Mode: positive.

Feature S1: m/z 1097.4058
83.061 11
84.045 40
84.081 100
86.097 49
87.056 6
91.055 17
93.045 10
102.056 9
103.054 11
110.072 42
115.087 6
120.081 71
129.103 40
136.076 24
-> Small ions: 129.103 C6H13N2O+, 120.081 C8H10N+, 115.087 C5H11N2O+, 110.072 C5H8N3+, 103.054 C8H7+, 102.056 C4H8NO2+, 93.045 C5H5N2+, 91.055 C7H7+, 87.056 C3H7N2O+, 86.097 C5H12N+, 84.081 C5H10N+, 84.045 C4H6NO+, 83.061 C4H7N2+. Often a marker: 120.081 (phenylalanine immonium), 110.072 (histidine immonium), 91.055 (benzyl or tropylium); isomers are possible. No confident formula. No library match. RT 6.0 min.

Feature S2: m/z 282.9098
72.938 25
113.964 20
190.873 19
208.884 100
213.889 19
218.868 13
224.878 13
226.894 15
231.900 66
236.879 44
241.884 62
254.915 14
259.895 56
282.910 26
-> Reads as inorganic or metal-containing ion. (p = 0.80). RT 6.1 min.

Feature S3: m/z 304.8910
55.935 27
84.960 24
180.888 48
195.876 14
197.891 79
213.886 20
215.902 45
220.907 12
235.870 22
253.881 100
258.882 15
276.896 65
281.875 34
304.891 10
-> Reads as inorganic or metal-containing ion. (p = 0.80). RT 6.1 min.

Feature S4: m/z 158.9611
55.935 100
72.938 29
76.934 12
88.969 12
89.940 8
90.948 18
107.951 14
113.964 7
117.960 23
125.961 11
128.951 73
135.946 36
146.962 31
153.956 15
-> Reads as inorganic or metal-containing ion. (p = 0.80). RT 6.1 min.

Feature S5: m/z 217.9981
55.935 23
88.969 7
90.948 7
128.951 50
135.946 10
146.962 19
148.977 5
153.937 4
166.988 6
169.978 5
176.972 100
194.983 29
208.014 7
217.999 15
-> Reads as inorganic or metal-containing ion. (p = 0.80). RT 6.1 min.

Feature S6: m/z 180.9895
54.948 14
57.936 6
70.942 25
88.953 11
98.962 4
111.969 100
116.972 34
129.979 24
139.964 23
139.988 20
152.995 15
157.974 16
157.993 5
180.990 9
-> Reads as inorganic or metal-containing ion. (p = 0.80). RT 6.0 min.

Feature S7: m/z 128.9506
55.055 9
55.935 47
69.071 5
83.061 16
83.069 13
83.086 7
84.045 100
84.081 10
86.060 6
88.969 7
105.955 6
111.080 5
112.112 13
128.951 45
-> Ion formula probably C2H3Cl2O2+. A better scan would help confirm this. Much of the strong signal is not assigned to this ion. RT 6.0 min.

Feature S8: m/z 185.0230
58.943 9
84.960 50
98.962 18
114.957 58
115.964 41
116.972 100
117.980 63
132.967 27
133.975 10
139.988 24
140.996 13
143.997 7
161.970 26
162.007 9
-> Reads as inorganic or metal-containing ion. (p = 0.80). RT 6.0 min.

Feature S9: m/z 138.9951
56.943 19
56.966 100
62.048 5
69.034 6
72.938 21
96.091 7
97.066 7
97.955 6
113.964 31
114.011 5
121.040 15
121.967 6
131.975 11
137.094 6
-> Reads as inorganic or metal-containing ion. (p = 0.80). RT 6.0 min.

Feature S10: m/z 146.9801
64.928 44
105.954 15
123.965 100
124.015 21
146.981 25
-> Reads as inorganic or metal-containing ion. (p = 0.80). RT 6.0 min.

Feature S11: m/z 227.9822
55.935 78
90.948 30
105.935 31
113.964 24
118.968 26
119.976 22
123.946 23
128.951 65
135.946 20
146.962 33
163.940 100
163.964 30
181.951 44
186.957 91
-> Reads as inorganic or metal-containing ion. (p = 0.80). RT 6.0 min.

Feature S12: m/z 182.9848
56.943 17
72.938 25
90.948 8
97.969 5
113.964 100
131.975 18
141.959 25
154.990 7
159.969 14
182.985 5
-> Reads as inorganic or metal-containing ion. (p = 0.80). RT 6.0 min.

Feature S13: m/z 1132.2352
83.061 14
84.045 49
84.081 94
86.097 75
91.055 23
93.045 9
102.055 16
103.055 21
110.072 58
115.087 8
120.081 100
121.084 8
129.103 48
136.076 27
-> Small ions: 129.103 C6H13N2O+, 120.081 C8H10N+, 115.087 C5H11N2O+, 110.072 C5H8N3+, 103.055 C8H7+, 102.055 C4H8NO2+, 93.045 C5H5N2+, 91.055 C7H7+, 86.097 C5H12N+, 84.081 C5H10N+, 84.045 C4H6NO+, 83.061 C4H7N2+. Often a marker: 120.081 (phenylalanine immonium), 110.072 (histidine immonium), 91.055 (benzyl or tropylium); isomers are possible. No confident formula. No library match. RT 6.0 min.

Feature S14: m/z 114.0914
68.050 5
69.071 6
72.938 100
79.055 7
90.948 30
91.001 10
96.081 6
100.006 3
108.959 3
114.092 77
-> Ion formula probably C6H12NO+. Much of the strong signal is not assigned to this ion. RT 6.0 min.

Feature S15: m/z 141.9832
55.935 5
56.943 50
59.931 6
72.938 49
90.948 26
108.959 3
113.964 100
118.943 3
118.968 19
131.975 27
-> Reads as inorganic or metal-containing ion. (p = 0.80). RT 6.1 min.

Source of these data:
Species: Mus musculus
MS platform: Q Exactive Plus
Treatment: influenza A virus infection
Health: influenza
Material: lung tissue
Latitude and longitude as deposited: 35.19 N, 97.44 W
Extract: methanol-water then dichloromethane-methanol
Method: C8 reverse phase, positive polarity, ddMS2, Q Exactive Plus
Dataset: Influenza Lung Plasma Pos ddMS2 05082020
